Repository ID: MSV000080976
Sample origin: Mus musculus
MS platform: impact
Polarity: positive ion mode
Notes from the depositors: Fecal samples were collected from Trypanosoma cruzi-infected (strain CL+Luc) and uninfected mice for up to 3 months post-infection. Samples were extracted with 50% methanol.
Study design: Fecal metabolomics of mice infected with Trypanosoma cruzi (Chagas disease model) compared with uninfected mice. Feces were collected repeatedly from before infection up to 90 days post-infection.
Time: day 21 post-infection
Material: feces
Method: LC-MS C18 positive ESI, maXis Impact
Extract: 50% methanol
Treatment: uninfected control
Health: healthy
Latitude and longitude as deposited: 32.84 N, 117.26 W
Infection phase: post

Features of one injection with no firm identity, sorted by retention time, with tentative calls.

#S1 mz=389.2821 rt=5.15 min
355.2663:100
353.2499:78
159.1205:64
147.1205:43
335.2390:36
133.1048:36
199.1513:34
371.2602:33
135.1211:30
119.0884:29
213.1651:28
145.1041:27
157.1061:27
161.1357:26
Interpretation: No confident formula. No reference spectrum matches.

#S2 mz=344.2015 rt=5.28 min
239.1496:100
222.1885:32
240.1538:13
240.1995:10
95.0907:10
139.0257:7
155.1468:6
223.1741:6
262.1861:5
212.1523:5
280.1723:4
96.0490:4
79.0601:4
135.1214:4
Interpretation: Tentative formulas, best first: C16H30N3O3S+ 0.13. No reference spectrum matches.

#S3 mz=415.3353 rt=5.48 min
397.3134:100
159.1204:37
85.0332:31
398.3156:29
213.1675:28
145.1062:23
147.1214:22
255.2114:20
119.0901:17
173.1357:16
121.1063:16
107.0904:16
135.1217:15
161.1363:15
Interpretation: No confident formula. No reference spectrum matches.

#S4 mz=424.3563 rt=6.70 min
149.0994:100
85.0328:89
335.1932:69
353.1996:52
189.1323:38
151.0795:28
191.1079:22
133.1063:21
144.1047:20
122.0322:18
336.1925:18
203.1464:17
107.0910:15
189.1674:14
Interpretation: No confident formula. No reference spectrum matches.

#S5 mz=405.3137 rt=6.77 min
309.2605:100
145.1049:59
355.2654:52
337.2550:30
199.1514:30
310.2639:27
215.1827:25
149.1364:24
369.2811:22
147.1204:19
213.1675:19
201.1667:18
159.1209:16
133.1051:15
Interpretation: Tentative composition C27H42NaO+. Another ion of the same compound would help confirm this. Much of the strong signal is not assigned to this ion.

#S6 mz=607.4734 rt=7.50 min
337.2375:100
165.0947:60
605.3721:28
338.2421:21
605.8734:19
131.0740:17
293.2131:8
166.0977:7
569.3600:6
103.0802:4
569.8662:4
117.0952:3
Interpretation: Tentative composition C38H64NaO4+. Another ion of the same compound would help confirm this.

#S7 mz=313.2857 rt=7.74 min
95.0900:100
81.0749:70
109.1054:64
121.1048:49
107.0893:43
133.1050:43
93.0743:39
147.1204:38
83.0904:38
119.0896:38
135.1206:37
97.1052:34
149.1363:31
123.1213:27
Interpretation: Tentative composition C18H37N2O2+. A better scan would help confirm this. Much of the strong signal is not assigned to this ion.

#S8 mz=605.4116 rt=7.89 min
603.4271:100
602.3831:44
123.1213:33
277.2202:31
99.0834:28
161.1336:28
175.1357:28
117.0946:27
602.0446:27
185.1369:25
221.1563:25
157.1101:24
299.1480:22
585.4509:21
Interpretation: No confident formula. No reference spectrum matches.
